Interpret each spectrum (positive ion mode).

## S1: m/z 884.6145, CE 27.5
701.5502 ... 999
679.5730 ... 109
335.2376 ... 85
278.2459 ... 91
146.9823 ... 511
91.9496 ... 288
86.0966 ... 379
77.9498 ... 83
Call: C50H88NNaO8P+; most likely C50H88NO8P as [M+Na]+. No structure assigned. Class: Glycerophospholipids. This scan alone may not settle the call. Eluted at 12.6 min.
Peak formulas, by exact mass: 86.0966: C5H12N+; 146.9823: C2H5NaO4P+; 278.2459: C16H33NNaO+

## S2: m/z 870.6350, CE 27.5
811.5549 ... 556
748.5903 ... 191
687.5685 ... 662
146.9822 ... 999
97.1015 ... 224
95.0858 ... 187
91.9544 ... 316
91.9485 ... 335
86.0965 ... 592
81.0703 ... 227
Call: Probably PC O-42:6, C50H90NO7P, as [M+Na]+. Another ion of the same compound would help confirm this. Eluted at 12.6 min.
Peak formulas, by exact mass: 81.0703: C6H9+; 86.0965: C5H12N+; 95.0858: C7H11+; 97.1015: C7H13+; 146.9822: C2H5NaO4P+

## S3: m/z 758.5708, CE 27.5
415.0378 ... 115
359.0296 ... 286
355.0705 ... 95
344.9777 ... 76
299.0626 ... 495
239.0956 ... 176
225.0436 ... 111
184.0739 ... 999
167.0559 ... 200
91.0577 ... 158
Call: C42H81NO8P+; most likely C42H80NO8P as [M+H]+. No structure assigned. The spectrum may be mixed. Eluted at 12.6 min.

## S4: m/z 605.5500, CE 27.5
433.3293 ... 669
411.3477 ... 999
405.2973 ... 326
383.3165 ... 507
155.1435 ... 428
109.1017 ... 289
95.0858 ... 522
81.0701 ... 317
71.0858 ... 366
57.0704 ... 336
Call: Tentative composition C39H73O4+. The spectrum may be mixed. Eluted at 12.4 min.
Peak formulas, by exact mass: 57.0704: C4H9+; 71.0858: C5H11+; 81.0701: C6H9+; 95.0858: C7H11+; 109.1017: C8H13+; 155.1435: C10H19O+; 383.3165: C23H43O4+; 411.3477: C25H47O4+ (C14H26 lost)

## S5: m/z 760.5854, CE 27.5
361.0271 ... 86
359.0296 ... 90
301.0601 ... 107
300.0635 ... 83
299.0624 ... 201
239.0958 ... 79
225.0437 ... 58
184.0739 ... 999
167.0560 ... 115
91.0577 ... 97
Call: C42H83NO8P+; most likely C42H82NO8P as [M+H]+. No structure assigned. Class: Glycerophospholipids. The spectrum may be mixed. Eluted at 12.6 min.
Peak formulas, by exact mass: 184.0739: C5H15NO4P+

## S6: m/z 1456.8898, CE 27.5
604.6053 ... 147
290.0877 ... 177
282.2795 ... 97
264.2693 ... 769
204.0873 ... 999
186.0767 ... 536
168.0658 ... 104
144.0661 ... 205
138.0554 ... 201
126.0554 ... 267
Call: C71H130N3O27+; most likely C71H129N3O27 as [M+H]+. No structure assigned. Class: Sphingolipids. Eluted at 12.7 min.
Peak formulas, by exact mass: 126.0554: C6H8NO2+; 138.0554: C7H8NO2+; 144.0661: C6H10NO3+; 168.0658: C8H10NO3+; 186.0767: C8H12NO4+; 204.0873: C8H14NO5+; 264.2693: C18H34N+; 282.2795: C18H36NO+; 290.0877: C11H16NO8+
Structure candidates for C71H129N3O27 [M+H]+, most likely first: CCCCCCCCCCCCCC=CC(O)C(COC1OC(CO)C(OC2OC(CO)C(OC3OC(CO)C(O)C(O)C3NC(C)=O)C(OC3(C(=O)O)CC(O)C(NC(=O)CO)C(C(O)C(O)CO)O3)C2O)C(O)C1O)NC(=O)CCCCCCCCCCCCCCCCCCCCC 46%; something else 54%

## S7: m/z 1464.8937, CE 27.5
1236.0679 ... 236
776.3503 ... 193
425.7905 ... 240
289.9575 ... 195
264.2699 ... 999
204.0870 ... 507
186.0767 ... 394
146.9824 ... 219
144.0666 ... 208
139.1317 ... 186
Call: Tentative composition C73H130N3O26+. Eluted at 12.5 min.
Peak formulas, by exact mass: 144.0666: C6H10NO3+; 186.0767: C8H12NO4+; 204.0870: C8H14NO5+; 264.2699: C18H34N+
Structure candidates for C73H129N3O26 [M+H]+, most likely first: GM2 d20:0/22:3, CCCCCC=CCC=CCC=CCCCCCCCCC(=O)NC(COC1OC(CO)C(OC2OC(CO)C(OC3OC(CO)C(O)C(O)C3NC(C)=O)C(OC3(C(=O)O)CC(O)C(NC(C)=O)C(C(O)C(O)CO)O3)C2O)C(O)C1O)C(O)CCCCCCCCCCCCCCCCC 10%; GM2 d20:1/22:2, CCCCCC=CCC=CCCCCCCCCCCCC(=O)NC(COC1OC(CO)C(OC2OC(CO)C(OC3OC(CO)C(O)C(O)C3NC(C)=O)C(OC3(C(=O)O)CC(O)C(NC(C)=O)C(C(O)C(O)CO)O3)C2O)C(O)C1O)C(O)C=CCCCCCCCCCCCCCCC 3%; something else 87%

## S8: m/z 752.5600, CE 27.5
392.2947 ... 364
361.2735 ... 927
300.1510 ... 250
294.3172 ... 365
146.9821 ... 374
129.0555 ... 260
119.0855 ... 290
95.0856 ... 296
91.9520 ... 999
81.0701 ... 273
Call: The ion is C43H79NO7P+. Class: Glycerophospholipids. Eluted at 12.7 min.
Peak formulas, by exact mass: 81.0701: C6H9+; 95.0856: C7H11+; 119.0855: C9H11+; 129.0555: C6H9O3+; 294.3172: C20H40N+; 361.2735: C23H37O3+

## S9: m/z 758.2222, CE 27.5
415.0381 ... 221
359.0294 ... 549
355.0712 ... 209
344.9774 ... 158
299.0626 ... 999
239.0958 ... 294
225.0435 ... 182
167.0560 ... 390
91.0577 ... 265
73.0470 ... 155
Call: Reads as siloxane background ion. Eluted at 12.5 min.

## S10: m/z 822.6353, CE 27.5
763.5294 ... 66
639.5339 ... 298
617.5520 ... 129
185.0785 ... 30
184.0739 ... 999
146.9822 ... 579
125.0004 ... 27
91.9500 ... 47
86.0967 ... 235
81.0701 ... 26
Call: C48H89NO7P+; most likely C48H88NO7P as [M+H]+. No structure assigned. Class: Glycerophospholipids. This scan alone may not settle the call. The spectrum may be mixed. Eluted at 12.7 min.
Peak formulas, by exact mass: 86.0967: C5H12N+; 184.0739: C5H15NO4P+; 617.5520: C40H73O4+

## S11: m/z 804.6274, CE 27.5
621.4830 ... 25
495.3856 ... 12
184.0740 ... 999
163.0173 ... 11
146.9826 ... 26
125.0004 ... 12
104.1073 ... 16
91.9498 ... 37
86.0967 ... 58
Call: Probably PC 37:1, C45H88NO8P, as [M+H]+. The selected precursor is its M+2 isotope peak. Eluted at 12.7 min.

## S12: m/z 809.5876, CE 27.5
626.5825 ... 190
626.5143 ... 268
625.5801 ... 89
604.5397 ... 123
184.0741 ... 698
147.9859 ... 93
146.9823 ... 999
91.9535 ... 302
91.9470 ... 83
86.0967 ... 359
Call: A weak lead: PC 36:2, C44H84NO8P, [M+Na]+. The selected precursor is its M+1 isotope peak. Eluted at 12.5 min.

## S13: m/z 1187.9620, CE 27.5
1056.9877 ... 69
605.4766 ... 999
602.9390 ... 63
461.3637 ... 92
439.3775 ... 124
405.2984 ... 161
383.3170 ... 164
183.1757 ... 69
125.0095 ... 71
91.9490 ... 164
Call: Tentative composition C70H132NaO12+. Some main peaks are unassigned, so the spectrum may be mixed. Eluted at 12.6 min.

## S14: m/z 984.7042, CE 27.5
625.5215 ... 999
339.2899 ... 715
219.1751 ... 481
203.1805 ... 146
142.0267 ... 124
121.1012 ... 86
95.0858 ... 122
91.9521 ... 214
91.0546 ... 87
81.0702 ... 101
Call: Fragments with one fitting formula: 121.1012 C9H13+, 95.0858 C7H11+, 91.0546 C7H7+, 81.0702 C6H9+. No confident formula. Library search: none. Eluted at 12.4 min.

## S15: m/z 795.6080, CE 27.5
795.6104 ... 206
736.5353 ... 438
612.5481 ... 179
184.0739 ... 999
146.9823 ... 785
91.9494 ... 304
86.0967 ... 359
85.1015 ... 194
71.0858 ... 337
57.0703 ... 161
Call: Probably PC O-38:5, C46H84NO7P, as [M+H]+. The selected precursor is its M+1 isotope peak. Eluted at 12.6 min.

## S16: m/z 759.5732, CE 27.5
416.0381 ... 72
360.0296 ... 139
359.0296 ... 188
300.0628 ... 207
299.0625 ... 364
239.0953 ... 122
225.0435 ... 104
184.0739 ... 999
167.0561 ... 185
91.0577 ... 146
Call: Probably PC 34:2, C42H80NO8P, as [M+H]+. The selected precursor is its M+1 isotope peak. The spectrum may be mixed. Eluted at 12.6 min.

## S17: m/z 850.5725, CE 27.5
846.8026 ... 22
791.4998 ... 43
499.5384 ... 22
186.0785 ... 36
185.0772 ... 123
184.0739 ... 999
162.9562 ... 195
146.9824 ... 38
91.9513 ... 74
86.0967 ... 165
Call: Probably PC 38:3, C46H86NO8P, as [M+K]+. Another ion of the same compound would help confirm this. Eluted at 12.6 min.
Peak formulas, by exact mass: 86.0967: C5H12N+; 162.9562: C2H5KO4P+; 791.4998: C43H77KO8P+ (C3H9N lost)

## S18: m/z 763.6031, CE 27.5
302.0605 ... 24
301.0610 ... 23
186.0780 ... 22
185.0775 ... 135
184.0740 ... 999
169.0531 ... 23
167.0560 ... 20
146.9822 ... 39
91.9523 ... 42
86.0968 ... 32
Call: Probably PC 34:0, C42H84NO8P, as [M+H]+. The selected precursor is its M+1 isotope peak. Eluted at 12.4 min.

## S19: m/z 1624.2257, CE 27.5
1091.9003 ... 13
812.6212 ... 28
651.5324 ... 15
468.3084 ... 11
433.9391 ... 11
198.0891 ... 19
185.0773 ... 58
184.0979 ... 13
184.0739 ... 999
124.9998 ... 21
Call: Probably PC 38:3, C46H86NO8P, as [2M+H]+. Another ion of the same compound would help confirm this. Eluted at 12.5 min.
Peak formulas, by exact mass: 184.0739: C5H15NO4P+

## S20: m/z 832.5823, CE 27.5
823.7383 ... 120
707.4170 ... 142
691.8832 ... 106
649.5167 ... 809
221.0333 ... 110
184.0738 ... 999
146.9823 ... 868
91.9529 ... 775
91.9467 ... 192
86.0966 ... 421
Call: The ion is C46H84NNaO8P+. Class: Glycerophospholipids. This scan alone may not settle the call. Eluted at 12.6 min.
Peak formulas, by exact mass: 86.0966: C5H12N+; 146.9823: C2H5NaO4P+; 221.0333: C9H11NaO3P+

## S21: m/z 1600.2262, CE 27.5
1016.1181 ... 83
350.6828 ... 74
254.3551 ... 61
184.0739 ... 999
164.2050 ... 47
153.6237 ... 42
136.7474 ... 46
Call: Tentative composition C90H173N2O16P2+. Eluted at 12.7 min.
Peak formulas, by exact mass: 184.0739: C5H15NO4P+

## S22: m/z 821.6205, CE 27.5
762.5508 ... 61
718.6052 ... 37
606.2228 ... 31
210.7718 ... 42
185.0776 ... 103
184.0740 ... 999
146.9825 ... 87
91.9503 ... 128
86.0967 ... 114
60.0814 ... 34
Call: Probably PC O-40:6, C48H86NO7P, as [M+H]+. The selected precursor is its M+1 isotope peak. Eluted at 12.6 min.

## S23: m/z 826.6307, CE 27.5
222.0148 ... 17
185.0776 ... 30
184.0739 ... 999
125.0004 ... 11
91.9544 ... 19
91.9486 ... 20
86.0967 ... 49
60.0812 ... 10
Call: Tentative composition C47H89NO8P+. Class: Glycerophospholipids. Eluted at 12.5 min.
Peak formulas, by exact mass: 86.0967: C5H12N+; 184.0739: C5H15NO4P+

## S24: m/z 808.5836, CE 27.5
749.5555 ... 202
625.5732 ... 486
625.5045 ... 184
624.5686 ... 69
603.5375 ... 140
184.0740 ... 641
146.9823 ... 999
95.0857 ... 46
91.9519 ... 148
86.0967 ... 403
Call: A weak lead: PC 36:2, C44H84NO8P, [M+Na]+. This scan alone may not settle the call. Eluted at 12.5 min.
Peak formulas, by exact mass: 86.0967: C5H12N+; 95.0857: C7H11+; 146.9823: C2H5NaO4P+; 749.5555: C44H78O7P+ (H6NNaO lost)

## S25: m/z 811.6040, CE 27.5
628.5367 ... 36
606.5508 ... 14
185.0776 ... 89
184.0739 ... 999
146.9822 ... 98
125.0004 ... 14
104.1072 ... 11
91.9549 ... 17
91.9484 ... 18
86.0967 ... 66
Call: Probably PC 38:4, C46H84NO8P, as [M+H]+. The selected precursor is its M+1 isotope peak. Eluted at 12.5 min.

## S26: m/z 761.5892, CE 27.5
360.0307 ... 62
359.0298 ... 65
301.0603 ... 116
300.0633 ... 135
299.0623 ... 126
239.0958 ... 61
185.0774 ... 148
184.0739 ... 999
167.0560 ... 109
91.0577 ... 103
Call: Probably PC 34:1, C42H82NO8P, as [M+H]+. The selected precursor is its M+1 isotope peak. The spectrum may be mixed. Eluted at 12.6 min.

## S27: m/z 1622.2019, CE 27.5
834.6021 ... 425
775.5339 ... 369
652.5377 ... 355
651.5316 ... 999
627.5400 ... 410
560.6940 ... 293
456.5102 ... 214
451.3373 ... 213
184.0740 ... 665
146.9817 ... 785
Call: The ion is C90H172N2NaO16P2+. Another ion of the same compound would help confirm this. Some main peaks are unassigned, so the spectrum may be mixed. Eluted at 12.5 min.

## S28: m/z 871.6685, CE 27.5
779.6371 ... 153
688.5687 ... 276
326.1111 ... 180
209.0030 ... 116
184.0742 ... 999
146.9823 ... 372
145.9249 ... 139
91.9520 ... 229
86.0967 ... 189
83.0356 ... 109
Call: Probably SM 47:8;O2, C52H91N2O6P, as [M+H]+. Eluted at 12.5 min.
Peak formulas, by exact mass: 86.0967: C5H12N+; 184.0742: C5H15NO4P+

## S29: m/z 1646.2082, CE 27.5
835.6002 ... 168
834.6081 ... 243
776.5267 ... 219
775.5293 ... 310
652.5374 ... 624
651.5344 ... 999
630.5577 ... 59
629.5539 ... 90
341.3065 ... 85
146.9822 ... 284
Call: Tentative composition C92H172N2NaO16P2+. Another ion of the same compound would help confirm this. Some main peaks are unassigned, so the spectrum may be mixed. Eluted at 12.5 min.

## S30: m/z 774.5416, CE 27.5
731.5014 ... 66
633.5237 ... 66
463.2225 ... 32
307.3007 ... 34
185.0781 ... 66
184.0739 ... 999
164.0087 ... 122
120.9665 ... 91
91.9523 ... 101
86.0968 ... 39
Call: Tentative composition C43H78NNaO7P+. Class: Glycerophospholipids. Another ion of the same compound would help confirm this. The spectrum may be mixed. Eluted at 12.5 min.
Peak formulas, by exact mass: 164.0087: C2H8NNaO4P+; 633.5237: C41H70NaO3+ (C2H8NO4P lost); 731.5014: C41H73NaO7P+ (C2H5N lost)

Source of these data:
Acquired on: Thermo Q Exactive Orbitrap
This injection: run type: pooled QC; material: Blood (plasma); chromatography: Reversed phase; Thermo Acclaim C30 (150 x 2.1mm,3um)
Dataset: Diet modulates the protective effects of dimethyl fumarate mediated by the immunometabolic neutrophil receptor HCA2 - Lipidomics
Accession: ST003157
